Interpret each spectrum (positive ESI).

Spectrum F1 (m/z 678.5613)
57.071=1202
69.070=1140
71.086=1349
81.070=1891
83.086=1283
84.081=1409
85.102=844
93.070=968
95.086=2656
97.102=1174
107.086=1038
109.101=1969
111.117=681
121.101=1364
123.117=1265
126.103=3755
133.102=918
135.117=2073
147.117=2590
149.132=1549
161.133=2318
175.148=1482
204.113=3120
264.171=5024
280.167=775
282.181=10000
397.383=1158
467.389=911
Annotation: Small ions: 161.133 C12H17+, 149.132 C11H17+, 147.117 C11H15+, 135.117 C10H15+, 133.102 C10H13+, 123.117 C9H15+, 121.101 C9H13+, 111.117 C8H15+, 109.101 C8H13+, 107.086 C8H11+, 97.102 C7H13+, 95.086 C7H11+, 93.070 C7H9+, 85.102 C6H13+, 84.081 C5H10N+, 83.086 C6H11+, 81.070 C6H9+, 71.086 C5H11+, 69.070 C5H9+, 57.071 C4H9+. It comes off at 490 s.

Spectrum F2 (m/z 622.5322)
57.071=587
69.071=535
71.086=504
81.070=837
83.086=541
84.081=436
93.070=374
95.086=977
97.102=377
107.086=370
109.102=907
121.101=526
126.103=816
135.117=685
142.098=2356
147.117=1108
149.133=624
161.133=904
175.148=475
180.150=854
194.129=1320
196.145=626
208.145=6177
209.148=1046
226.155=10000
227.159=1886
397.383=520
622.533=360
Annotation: Small ions: 161.133 C12H17+, 149.133 C11H17+, 147.117 C11H15+, 142.098 C6H12N3O+, 135.117 C10H15+, 121.101 C9H13+, 109.102 C8H13+, 95.086 C7H11+, 83.086 C6H11+, 81.070 C6H9+, 71.086 C5H11+, 69.071 C5H9+, 57.071 C4H9+. It comes off at 486 s.

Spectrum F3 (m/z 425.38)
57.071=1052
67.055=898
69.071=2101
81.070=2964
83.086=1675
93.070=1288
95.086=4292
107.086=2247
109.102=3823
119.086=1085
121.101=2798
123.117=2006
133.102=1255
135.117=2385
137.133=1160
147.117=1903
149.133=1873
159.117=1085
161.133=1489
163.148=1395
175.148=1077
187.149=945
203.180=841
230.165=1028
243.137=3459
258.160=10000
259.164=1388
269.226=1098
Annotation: Small ions: 163.148 C12H19+, 161.133 C12H17+, 159.117 C12H15+, 149.133 C11H17+, 147.117 C11H15+, 137.133 C10H17+, 135.117 C10H15+, 133.102 C10H13+, 123.117 C9H15+, 121.101 C9H13+, 119.086 C9H11+, 109.102 C8H13+, 107.086 C8H11+, 95.086 C7H11+, 93.070 C7H9+, 83.086 C6H11+, 81.070 C6H9+, 69.071 C5H9+, 67.055 C5H7+, 57.071 C4H9+. It comes off at 481 s.

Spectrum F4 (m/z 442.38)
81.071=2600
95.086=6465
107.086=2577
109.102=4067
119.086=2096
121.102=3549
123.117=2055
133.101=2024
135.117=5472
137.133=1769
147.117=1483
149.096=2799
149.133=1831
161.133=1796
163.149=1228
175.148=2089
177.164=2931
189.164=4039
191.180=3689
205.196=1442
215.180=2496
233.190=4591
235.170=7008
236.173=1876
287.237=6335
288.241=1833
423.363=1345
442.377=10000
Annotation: Small ions: 163.149 C12H19+, 161.133 C12H17+, 149.133 C11H17+, 149.096 C10H13O+, 147.117 C11H15+, 137.133 C10H17+, 135.117 C10H15+, 133.101 C10H13+, 123.117 C9H15+, 121.102 C9H13+, 119.086 C9H11+, 109.102 C8H13+, 107.086 C8H11+, 95.086 C7H11+, 81.071 C6H9+. It comes off at 494 s.

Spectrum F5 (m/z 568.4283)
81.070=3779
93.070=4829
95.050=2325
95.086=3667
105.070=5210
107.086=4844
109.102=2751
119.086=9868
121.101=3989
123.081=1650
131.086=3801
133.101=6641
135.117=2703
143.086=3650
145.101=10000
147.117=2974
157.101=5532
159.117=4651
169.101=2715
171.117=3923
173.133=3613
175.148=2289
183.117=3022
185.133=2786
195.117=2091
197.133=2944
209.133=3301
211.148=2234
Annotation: Small ions: 173.133 C13H17+, 171.117 C13H15+, 169.101 C13H13+, 159.117 C12H15+, 157.101 C12H13+, 147.117 C11H15+, 145.101 C11H13+, 143.086 C11H11+, 135.117 C10H15+, 133.101 C10H13+, 131.086 C10H11+, 123.081 C8H11O+, 121.101 C9H13+, 119.086 C9H11+, 109.102 C8H13+, 107.086 C8H11+, 105.070 C8H9+, 95.086 C7H11+, 95.050 C6H7O+, 93.070 C7H9+, 81.070 C6H9+. It comes off at 482 s.

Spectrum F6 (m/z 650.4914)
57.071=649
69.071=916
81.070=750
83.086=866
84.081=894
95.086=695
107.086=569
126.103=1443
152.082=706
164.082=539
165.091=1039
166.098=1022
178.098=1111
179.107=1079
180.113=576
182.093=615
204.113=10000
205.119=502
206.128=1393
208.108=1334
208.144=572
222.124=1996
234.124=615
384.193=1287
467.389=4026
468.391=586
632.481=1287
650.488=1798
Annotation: Small ions: 166.098 C8H12N3O+, 152.082 C7H10N3O+, 107.086 C8H11+, 95.086 C7H11+, 84.081 C5H10N+, 83.086 C6H11+, 81.070 C6H9+, 69.071 C5H9+, 57.071 C4H9+. It comes off at 490 s.

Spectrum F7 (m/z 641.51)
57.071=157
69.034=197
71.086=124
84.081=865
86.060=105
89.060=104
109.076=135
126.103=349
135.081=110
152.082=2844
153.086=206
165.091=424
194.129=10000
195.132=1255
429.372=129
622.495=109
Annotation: Small ions: 152.082 C7H10N3O+, 84.081 C5H10N+. It comes off at 497 s.

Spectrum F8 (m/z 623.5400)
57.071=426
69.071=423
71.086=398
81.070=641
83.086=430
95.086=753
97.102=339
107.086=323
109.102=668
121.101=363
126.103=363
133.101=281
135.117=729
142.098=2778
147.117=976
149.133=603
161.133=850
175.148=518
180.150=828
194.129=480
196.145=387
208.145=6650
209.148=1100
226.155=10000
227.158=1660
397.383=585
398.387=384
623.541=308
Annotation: Small ions: 161.133 C12H17+, 149.133 C11H17+, 147.117 C11H15+, 142.098 C6H12N3O+, 135.117 C10H15+, 109.102 C8H13+, 95.086 C7H11+, 81.070 C6H9+. It comes off at 482 s.

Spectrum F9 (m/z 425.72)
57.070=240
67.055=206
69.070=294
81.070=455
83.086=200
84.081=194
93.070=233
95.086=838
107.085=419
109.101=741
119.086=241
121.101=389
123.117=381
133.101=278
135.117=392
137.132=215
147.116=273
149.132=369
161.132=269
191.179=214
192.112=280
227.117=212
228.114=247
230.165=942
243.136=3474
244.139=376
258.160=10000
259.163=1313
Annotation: Small ions: 109.101 C8H13+, 95.086 C7H11+. It comes off at 488 s.

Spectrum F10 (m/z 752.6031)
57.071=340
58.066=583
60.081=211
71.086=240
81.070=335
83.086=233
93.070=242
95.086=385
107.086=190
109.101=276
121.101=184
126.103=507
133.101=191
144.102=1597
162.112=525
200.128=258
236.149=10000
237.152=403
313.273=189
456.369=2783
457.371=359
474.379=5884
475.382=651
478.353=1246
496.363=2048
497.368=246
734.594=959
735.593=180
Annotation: Small ions: 162.112 C7H16NO3+, 144.102 C7H14NO2+, 58.066 C3H8N+. It comes off at 491 s.

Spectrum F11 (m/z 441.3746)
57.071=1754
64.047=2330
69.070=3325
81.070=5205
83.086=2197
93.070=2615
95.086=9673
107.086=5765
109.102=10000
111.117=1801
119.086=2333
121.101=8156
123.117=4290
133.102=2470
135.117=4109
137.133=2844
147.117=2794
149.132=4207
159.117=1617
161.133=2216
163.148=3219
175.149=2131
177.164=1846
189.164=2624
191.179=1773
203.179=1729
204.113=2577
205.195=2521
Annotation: Small ions: 163.148 C12H19+, 161.133 C12H17+, 159.117 C12H15+, 149.132 C11H17+, 147.117 C11H15+, 137.133 C10H17+, 135.117 C10H15+, 133.102 C10H13+, 123.117 C9H15+, 121.101 C9H13+, 119.086 C9H11+, 111.117 C8H15+, 109.102 C8H13+, 107.086 C8H11+, 95.086 C7H11+, 93.070 C7H9+, 83.086 C6H11+, 81.070 C6H9+, 69.070 C5H9+, 57.071 C4H9+. It comes off at 485 s.

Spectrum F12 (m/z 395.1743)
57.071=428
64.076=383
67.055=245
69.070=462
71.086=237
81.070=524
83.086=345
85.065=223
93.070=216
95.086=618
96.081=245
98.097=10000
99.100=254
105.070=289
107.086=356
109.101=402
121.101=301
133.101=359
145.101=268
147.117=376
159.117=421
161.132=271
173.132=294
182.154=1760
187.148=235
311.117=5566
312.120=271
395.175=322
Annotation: Small ions: 98.097 C6H12N+, 95.086 C7H11+, 81.070 C6H9+. It comes off at 496 s.

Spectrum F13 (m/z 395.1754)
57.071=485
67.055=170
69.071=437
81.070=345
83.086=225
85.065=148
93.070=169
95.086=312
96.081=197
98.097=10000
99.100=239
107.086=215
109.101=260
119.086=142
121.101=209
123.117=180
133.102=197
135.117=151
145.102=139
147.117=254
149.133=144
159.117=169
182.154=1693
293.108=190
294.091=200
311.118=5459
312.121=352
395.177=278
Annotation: Small ions: 98.097 C6H12N+. It comes off at 485 s.

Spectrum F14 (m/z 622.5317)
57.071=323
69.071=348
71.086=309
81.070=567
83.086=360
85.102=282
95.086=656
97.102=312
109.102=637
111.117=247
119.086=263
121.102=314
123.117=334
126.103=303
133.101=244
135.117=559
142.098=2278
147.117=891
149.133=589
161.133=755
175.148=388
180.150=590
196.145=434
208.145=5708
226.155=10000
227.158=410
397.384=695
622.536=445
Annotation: Small ions: 161.133 C12H17+, 149.133 C11H17+, 147.117 C11H15+, 142.098 C6H12N3O+, 135.117 C10H15+, 109.102 C8H13+, 95.086 C7H11+, 81.070 C6H9+. It comes off at 483 s.

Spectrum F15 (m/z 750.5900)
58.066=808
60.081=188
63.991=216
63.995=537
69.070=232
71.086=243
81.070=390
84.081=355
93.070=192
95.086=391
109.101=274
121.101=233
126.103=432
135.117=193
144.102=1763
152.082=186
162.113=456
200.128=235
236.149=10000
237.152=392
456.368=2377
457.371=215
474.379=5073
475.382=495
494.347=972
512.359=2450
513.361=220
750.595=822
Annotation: Small ions: 144.102 C7H14NO2+, 58.066 C3H8N+. It comes off at 495 s.

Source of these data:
Source: Euphorbiaceae
Instrument: Q-Exactive Plus
Preparation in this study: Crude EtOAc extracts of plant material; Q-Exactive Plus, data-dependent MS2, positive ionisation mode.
Extract: ethyl acetate
Setting: New Caledonia
Material: plant crude extract
Method: Q-Exactive Plus, ddMS2, positive mode
Data set: New Caledonian Euphorbiaceae part1
